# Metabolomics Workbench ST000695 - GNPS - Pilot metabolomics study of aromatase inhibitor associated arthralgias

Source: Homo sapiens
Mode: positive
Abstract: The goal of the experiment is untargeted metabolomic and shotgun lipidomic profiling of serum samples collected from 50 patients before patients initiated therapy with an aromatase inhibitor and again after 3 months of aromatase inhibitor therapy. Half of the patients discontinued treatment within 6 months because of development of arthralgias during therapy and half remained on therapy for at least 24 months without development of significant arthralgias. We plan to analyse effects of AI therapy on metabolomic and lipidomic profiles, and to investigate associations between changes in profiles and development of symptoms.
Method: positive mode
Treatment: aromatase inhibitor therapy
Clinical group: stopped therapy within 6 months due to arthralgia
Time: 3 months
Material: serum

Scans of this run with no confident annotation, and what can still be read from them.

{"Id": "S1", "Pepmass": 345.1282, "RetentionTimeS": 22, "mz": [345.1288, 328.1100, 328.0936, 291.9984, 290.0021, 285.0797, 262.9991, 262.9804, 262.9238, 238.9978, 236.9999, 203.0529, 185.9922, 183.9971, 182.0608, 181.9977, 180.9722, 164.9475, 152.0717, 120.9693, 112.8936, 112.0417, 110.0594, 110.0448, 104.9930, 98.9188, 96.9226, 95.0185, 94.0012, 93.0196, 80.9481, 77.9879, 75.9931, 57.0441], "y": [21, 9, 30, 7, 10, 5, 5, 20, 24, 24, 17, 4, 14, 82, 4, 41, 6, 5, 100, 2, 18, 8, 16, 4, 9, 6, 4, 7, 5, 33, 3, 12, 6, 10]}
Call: [M+NH4]+ of C14H17NO8; a weak lead is Acetaminophen glucuronide, CC(=O)Nc1ccc(OC2OC(C(=O)O)C(O)C(O)C2O)cc1 or something close to it.

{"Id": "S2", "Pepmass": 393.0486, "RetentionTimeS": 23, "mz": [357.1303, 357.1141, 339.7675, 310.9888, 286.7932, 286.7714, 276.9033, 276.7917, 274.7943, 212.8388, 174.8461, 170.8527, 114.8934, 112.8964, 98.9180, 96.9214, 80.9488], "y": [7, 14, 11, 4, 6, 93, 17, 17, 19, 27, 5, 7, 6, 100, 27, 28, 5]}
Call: Likely inorganic or metal-containing ion. Confidence 0.80.

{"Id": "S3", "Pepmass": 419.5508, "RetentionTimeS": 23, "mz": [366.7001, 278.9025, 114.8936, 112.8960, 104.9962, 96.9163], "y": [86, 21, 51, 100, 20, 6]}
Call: Likely inorganic or metal-containing ion. Confidence 0.65.

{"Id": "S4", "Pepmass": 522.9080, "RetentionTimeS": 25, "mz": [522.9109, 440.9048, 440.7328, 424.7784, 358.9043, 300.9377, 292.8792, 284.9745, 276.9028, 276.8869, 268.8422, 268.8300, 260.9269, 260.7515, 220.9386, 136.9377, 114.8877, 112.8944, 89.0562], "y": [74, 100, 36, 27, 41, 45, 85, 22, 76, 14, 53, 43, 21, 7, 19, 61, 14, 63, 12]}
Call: Likely inorganic or metal-containing ion. Confidence 0.65.

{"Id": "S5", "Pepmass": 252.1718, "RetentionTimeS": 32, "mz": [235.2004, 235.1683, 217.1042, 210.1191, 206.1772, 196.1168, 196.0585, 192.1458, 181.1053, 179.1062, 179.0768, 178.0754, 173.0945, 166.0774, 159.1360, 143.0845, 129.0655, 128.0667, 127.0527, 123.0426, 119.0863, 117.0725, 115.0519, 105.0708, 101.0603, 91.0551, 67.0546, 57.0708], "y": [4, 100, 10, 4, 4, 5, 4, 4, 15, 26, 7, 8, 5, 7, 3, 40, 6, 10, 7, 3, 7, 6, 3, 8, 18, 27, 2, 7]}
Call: Small ions: 129.0655 C5H9N2O2+, 119.0863 C9H11+, 105.0708 C8H9+, 101.0603 C5H9O2+, 91.0551 C7H7+, 57.0708 C4H9+. Commonly read as 91.0551 (benzyl or tropylium), though other structures fit. Formula: undetermined. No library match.

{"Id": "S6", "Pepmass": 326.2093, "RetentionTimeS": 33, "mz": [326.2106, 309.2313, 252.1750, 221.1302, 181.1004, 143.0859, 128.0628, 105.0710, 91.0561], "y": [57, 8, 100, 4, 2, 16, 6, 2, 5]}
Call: [M+H]+ of C21H27NO2, probably Norpropoxyphene, CCC(=O)OC(Cc1ccccc1)(c1ccccc1)C(C)CNC. Confidence 0.79.
Peak assignments: m/z 143.0859 C11H11+; m/z 252.1750 C18H22N+ (piece *C(Cc1ccccc1)(c1ccccc1)C(C)CNC); m/z 326.2106 C21H28NO2+ (precursor)
Ranked candidates for C21H27NO2 [M+H]+: Norpropoxyphene, CCC(=O)OC(Cc1ccccc1)(c1ccccc1)C(C)CNC 0.79; not listed 0.21

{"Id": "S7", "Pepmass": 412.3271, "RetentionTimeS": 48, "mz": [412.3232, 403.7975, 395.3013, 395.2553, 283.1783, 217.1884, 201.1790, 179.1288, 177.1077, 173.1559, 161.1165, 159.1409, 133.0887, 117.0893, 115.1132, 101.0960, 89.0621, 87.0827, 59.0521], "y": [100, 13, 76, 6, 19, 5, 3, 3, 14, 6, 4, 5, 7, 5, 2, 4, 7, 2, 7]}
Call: Mass differences fit NH3 to 395.3013. Formula: undetermined. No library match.

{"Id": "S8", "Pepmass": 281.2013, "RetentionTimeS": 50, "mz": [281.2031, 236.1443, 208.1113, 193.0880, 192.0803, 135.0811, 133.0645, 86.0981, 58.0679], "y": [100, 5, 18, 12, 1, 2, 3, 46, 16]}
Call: Mass differences fit C2H7N to 236.1443. Formula: undetermined. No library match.

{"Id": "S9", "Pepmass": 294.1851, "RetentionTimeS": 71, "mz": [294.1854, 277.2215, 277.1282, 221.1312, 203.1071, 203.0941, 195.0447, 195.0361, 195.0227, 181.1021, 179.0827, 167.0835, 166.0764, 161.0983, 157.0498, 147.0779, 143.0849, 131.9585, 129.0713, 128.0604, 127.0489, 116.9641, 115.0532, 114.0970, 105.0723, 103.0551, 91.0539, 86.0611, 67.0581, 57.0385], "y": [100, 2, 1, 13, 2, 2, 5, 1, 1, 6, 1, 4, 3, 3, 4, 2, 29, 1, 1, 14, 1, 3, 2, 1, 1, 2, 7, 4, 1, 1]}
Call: Tentative composition C20H24NO+.

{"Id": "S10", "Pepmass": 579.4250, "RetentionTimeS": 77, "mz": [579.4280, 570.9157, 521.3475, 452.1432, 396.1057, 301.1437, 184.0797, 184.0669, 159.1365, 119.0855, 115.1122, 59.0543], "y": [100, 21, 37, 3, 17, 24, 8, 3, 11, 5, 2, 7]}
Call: Small ions: 119.0855 C9H11+, 115.1122 C7H15O+. Formula: undetermined. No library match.

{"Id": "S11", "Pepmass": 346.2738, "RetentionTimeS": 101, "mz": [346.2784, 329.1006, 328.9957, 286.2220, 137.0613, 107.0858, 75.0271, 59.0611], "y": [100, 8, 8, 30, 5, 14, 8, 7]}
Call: Small ions: 107.0858 C8H11+, 59.0611 C2H7N2+. Formula: undetermined. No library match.

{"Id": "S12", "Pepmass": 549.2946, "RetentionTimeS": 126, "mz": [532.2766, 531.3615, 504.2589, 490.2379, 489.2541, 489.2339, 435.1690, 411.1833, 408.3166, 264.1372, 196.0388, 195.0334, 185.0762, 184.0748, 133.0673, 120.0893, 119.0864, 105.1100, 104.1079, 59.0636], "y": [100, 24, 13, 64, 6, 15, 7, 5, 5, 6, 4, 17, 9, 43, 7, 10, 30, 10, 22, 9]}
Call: Small ions: 119.0864 C9H11+, 104.1079 C5H14NO+. Commonly read as 104.1079 (choline), though other structures fit. Formula: undetermined. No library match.

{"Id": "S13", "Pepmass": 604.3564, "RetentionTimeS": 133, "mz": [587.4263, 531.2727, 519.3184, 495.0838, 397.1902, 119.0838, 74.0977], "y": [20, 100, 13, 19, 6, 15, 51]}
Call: Tentative composition C28H56NNaO9P+. Another ion of the same compound would help confirm this. Confidence 0.65.
Peak assignments: m/z 531.2727 C24H45NaO9P+ (loss of C4H11N)

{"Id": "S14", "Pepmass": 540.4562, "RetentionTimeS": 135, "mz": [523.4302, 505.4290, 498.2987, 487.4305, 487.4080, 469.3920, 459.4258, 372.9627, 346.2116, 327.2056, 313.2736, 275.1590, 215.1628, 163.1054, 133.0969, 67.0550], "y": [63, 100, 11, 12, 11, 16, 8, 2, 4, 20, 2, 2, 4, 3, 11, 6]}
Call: Mass differences fit NH3 to 523.4302. Small ions: 133.0969 C5H13N2O2+, 67.0550 C5H7+. Formula: undetermined. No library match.

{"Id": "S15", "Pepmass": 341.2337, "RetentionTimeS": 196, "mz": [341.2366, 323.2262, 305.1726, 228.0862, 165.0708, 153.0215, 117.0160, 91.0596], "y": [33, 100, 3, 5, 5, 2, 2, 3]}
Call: Mass differences fit H2O to 323.2262. Formula candidates: C19H34ClN2O+, score 0.16. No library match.

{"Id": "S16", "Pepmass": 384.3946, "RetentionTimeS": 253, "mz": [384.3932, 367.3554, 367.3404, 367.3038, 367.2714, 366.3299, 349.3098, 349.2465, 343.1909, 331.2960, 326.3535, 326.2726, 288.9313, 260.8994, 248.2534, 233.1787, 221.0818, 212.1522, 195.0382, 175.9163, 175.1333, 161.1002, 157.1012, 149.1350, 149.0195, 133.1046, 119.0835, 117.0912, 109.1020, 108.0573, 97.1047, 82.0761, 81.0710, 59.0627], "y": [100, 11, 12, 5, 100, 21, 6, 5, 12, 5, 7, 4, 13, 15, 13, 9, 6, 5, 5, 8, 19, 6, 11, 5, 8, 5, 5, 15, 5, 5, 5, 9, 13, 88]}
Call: Small ions: 157.1012 C12H13+, 81.0710 C6H9+. Formula: undetermined. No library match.
